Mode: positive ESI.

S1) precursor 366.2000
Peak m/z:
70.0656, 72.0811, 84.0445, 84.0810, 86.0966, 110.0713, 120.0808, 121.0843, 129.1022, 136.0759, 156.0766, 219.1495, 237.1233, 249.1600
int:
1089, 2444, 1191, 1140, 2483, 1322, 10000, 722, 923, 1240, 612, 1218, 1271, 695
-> Tentative composition C16H29N3NaO5+. Another ion of the same compound would help confirm this. (p = 0.73). It comes off at 1.5 min.

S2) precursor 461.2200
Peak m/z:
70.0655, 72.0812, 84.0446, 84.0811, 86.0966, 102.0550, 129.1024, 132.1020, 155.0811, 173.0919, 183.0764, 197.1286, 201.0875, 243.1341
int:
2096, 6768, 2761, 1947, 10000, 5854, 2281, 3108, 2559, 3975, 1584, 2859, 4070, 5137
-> Low-mass fragments fit 173.0919 C7H13N2O3+, 132.1020 C6H14NO2+, 102.0550 C4H8NO2+, 86.0966 C5H12N+, 72.0812 C4H10N+. It comes off at 1.5 min.

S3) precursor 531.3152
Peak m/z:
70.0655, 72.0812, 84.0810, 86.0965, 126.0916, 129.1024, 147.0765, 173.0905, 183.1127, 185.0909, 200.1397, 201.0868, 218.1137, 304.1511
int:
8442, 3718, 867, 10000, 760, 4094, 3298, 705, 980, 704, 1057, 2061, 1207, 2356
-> Tentative composition C23H43N6O8+. Another ion of the same compound would help confirm this. (p = 0.72). It comes off at 1.5 min.

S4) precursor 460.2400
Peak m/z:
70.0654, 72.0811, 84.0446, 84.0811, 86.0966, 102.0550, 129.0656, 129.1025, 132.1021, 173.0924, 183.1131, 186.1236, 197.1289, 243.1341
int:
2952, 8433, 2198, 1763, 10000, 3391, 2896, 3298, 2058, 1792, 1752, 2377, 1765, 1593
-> Ion C19H34N5O8+, likely [M+H]+ of C19H33N5O8; structure open. (p = 0.85). It comes off at 1.5 min.

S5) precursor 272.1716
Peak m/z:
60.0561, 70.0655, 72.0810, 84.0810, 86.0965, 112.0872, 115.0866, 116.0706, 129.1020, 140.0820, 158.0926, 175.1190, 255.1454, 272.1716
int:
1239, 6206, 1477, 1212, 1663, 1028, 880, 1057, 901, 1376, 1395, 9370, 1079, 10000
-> Main product ions: 175.1190 C6H15N4O2+, 86.0965 C5H12N+, 72.0810 C4H10N+, 70.0655 C4H8N+. [M+H]+ of C11H21N5O3; a weak lead is Prolylarginine, N=C(N)NCCCC(NC(=O)C1CCCN1)C(=O)O or something close to it. Likely class: Carboxylic acids and derivatives. (p = 0.62). It comes off at 1.5 min.
Ranked candidates for C11H21N5O3 [M+H]+: Prolylarginine, N=C(N)NCCCC(NC(=O)C1CCCN1)C(=O)O, p=62%; none of these, p=38%

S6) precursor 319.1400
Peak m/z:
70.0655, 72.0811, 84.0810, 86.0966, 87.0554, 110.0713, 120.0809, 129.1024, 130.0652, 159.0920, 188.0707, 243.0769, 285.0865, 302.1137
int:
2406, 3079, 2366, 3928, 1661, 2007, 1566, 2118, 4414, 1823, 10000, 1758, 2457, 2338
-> Fragments: 188.0707 C11H10NO2+, 130.0652 C9H8N+, 86.0966 C5H12N+, 72.0811 C4H10N+. Likely Asn-Trp, NC(=O)CC(N)C(=O)NC(Cc1c[nH]c2ccccc12)C(=O)O or a close isomer (C15H18N4O4, [M+H]+). Likely class: Carboxylic acids and derivatives. (p = 0.74). It comes off at 1.6 min.
Ranked candidates for C15H18N4O4 [M+H]+: Asn-Trp, NC(=O)CC(N)C(=O)NC(Cc1c[nH]c2ccccc12)C(=O)O, p=74%; none of these, p=26%

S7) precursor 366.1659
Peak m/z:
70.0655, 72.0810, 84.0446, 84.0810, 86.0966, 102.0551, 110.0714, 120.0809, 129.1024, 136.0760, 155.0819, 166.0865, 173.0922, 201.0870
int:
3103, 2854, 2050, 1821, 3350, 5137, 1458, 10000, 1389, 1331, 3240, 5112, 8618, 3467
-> [M+H]+ of C17H23N3O6; a weak lead is Glu-Ala-Phe, CC(NC(=O)C(N)CCC(=O)O)C(=O)NC(Cc1ccccc1)C(=O)O or something close to it. (p = 0.52). It comes off at 1.6 min.
Ranked candidates for C17H23N3O6 [M+H]+: Glu-Ala-Phe, CC(NC(=O)C(N)CCC(=O)O)C(=O)NC(Cc1ccccc1)C(=O)O, p=42%; none of these, p=58%

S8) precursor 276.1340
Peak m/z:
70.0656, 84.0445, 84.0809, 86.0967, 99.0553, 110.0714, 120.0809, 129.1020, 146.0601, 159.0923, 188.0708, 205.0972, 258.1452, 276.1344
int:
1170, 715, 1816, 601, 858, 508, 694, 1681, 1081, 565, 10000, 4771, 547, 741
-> Likely Alanyl-tryptophan, CC(N)C(=O)NC(Cc1c[nH]c2ccccc12)C(=O)O or a close isomer (C14H17N3O3, [M+H]+). Likely class: Carboxylic acids and derivatives. (p = 0.73). It comes off at 1.6 min.
Ranked candidates for C14H17N3O3 [M+H]+: Alanyl-tryptophan, CC(N)C(=O)NC(Cc1c[nH]c2ccccc12)C(=O)O, p=73%; none of these, p=27%

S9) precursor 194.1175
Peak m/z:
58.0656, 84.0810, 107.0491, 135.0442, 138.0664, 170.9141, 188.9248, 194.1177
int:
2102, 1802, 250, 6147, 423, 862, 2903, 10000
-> Assigned ions: 135.0442 C8H7O2+, 84.0810 C5H10N+, 58.0656 C3H8N+. [M]+ of C11H16NO2; a weak lead is (4-carboxyphenyl)methyl-trimethylazanium, C[N+](C)(C)Cc1ccc(C(=O)O)cc1 or something close to it. (p = 0.51). It comes off at 1.7 min.
Ranked candidates for C11H16NO2 [M]+: (4-carboxyphenyl)methyl-trimethylazanium, C[N+](C)(C)Cc1ccc(C(=O)O)cc1, p=42%; (3-carboxyphenyl)methyl-trimethylazanium, C[N+](C)(C)Cc1cccc(C(=O)O)c1, p=3%; none of these, p=55%

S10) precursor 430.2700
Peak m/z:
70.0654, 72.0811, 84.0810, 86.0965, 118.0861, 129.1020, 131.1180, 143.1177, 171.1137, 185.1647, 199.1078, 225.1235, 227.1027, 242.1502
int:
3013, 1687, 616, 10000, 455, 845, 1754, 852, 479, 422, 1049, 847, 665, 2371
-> Ranked ion formulas (unconfirmed): C24H36N3O4+ (94% of fragment height). The first would be C24H35N3O4 as [M+H]+. Assuming C24H36N3O4+: assigned ions: 242.1502 C11H20N3O3+, 131.1180 C6H15N2O+, 86.0965 C5H12N+, 70.0654 C4H8N+. It comes off at 1.7 min.

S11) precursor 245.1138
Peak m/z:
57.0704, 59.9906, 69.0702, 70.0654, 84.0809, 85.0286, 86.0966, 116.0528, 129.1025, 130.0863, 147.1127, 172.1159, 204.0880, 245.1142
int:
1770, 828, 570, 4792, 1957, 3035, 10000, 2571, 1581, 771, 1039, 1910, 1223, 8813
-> Tentative composition C10H17N2O5+. May be an in-source fragment. (p = 0.65). It comes off at 1.7 min.

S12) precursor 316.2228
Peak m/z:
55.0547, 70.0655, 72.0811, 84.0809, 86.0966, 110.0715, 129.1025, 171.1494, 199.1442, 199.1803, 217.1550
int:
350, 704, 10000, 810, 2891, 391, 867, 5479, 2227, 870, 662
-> Main product ions: 199.1442 C10H19N2O2+, 171.1494 C9H19N2O+, 86.0966 C5H12N+, 72.0811 C4H10N+. Likely CC(C)C(N)C(=O)NC(C(=O)NC(C(=O)O)C(C)C)C(C)C or a close isomer (C15H29N3O4, [M+H]+). Likely class: Polypeptides. (p = 0.71). It comes off at 1.8 min.
Ranked candidates for C15H29N3O4 [M+H]+: CC(C)C(N)C(=O)NC(C(=O)NC(C(=O)O)C(C)C)C(C)C, p=71%; none of these, p=29%

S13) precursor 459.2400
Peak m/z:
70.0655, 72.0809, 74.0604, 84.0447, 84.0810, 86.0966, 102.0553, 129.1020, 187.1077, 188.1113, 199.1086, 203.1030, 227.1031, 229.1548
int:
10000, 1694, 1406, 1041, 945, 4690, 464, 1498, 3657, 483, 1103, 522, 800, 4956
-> Low-mass fragments fit 86.0966 C5H12N+, 84.0447 C4H6NO+, 74.0604 C3H8NO+, 72.0809 C4H10N+, 70.0655 C4H8N+. It comes off at 1.8 min.

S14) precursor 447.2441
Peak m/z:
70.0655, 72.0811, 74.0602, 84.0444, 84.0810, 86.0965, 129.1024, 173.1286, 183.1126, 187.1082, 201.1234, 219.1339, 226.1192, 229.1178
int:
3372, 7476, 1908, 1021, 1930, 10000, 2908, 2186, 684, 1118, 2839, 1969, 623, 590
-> Main product ions: 86.0965 C5H12N+, 72.0811 C4H10N+, 70.0655 C4H8N+. Ion C19H35N4O8+, likely [M+H]+ of C19H34N4O8; structure open. (p = 0.82). It comes off at 1.8 min.

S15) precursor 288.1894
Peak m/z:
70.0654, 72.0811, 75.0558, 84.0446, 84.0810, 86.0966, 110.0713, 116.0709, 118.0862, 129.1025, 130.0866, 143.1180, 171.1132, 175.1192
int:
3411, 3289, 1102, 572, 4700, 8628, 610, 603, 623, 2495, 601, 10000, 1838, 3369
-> Low-mass fragments fit 86.0966 C5H12N+, 84.0810 C5H10N+, 75.0558 C2H7N2O+, 72.0811 C4H10N+, 70.0654 C4H8N+. It comes off at 1.8 min.

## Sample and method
Species: Mus musculus
Acquired on: Q Exactive
Study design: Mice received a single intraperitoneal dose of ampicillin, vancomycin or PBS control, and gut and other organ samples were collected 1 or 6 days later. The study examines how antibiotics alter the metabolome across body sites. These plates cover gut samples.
Sample metadata: method: reverse phase C18, positive ESI, Q Exactive; extract: methanol-water (1:1)
Data set: ABX 3D Mouse Plates 1-16
Repository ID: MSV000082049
